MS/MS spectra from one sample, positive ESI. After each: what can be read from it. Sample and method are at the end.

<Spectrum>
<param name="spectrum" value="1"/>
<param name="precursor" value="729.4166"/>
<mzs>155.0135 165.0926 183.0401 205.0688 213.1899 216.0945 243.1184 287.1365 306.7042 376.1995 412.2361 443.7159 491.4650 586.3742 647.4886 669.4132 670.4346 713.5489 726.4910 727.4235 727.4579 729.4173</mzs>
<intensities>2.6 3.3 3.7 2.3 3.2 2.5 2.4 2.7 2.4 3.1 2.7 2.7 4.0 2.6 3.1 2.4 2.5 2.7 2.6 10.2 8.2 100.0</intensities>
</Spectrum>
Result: Ion formula probably C36H66KO12+. Another ion of the same compound would help confirm this. Eluted at 735 s.

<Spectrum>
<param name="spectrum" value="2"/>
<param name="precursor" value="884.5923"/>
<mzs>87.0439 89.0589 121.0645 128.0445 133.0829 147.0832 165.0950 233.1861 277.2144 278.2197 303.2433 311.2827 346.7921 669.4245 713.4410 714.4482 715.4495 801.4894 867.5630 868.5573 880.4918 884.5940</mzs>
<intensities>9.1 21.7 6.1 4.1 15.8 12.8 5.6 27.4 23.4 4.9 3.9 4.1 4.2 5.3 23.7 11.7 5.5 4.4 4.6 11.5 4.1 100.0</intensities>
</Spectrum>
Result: Neutral losses: NH3 to 867.5630. By mass alone: 89.0589 C4H9O2+, 87.0439 C4H7O2+. Often a marker: 89.0589 (polyethylene glycol unit); isomers are possible. Eluted at 739 s.

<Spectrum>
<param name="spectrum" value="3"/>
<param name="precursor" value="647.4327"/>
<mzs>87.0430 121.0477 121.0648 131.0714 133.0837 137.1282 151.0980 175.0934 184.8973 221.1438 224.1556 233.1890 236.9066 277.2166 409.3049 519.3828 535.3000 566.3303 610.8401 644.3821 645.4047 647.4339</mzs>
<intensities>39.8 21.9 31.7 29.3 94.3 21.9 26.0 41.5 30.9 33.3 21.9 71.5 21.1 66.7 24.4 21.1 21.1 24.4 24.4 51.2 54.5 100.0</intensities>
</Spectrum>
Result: Ion formula probably C34H63O11+. A better scan would help confirm this. Eluted at 740 s.

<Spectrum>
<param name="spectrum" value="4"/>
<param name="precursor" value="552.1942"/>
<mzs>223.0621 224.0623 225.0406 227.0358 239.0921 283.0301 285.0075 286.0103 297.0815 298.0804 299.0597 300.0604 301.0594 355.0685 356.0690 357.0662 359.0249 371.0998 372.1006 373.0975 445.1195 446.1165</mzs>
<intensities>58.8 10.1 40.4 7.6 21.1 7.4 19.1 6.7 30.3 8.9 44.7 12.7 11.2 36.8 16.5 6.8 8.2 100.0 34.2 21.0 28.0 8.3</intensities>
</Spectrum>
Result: Likely siloxane background ion. Eluted at 740 s.

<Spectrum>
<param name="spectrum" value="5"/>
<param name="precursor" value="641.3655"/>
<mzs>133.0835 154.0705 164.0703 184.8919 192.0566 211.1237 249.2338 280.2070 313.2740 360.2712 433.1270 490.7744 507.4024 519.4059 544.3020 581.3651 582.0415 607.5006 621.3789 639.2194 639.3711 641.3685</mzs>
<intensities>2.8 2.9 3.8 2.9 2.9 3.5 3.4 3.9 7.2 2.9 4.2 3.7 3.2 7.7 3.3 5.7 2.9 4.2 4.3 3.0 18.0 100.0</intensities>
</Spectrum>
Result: Ion formula C32H58KO10+; adduct and structure open. Another ion of the same compound would help confirm this. Eluted at 745 s.

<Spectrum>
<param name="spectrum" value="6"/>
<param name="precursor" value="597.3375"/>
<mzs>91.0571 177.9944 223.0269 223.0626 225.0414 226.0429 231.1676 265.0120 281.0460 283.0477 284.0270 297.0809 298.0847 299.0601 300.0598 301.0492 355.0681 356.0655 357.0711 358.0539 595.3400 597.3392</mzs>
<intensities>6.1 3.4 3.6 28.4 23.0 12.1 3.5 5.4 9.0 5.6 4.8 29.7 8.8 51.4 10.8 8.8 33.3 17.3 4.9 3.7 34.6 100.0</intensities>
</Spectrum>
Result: Likely siloxane background ion. Eluted at 745 s.

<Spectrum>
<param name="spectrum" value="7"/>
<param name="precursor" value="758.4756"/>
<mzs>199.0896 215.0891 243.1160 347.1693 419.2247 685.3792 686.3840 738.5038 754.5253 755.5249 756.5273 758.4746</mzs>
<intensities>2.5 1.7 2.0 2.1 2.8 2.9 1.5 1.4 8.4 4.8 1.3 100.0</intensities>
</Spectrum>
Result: Ion formula C32H72NO18+; adduct and structure open. Another ion of the same compound would help confirm this. Eluted at 746 s.

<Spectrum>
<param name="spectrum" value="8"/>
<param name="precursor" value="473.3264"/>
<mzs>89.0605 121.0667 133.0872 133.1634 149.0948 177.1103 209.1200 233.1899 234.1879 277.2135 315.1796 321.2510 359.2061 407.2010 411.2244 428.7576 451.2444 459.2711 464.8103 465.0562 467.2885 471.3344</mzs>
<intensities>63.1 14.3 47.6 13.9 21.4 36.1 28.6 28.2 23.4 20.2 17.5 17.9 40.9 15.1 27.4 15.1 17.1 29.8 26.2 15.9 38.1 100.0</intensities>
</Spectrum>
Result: Ion formula probably C26H47O7+. The selected precursor is its M+2 isotope peak. Eluted at 746 s.

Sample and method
Organism or sample type: Citrus sinensis
MS platform: maXis 4G
This injection: material: leaf; extract: ethanol (100%)
Dataset: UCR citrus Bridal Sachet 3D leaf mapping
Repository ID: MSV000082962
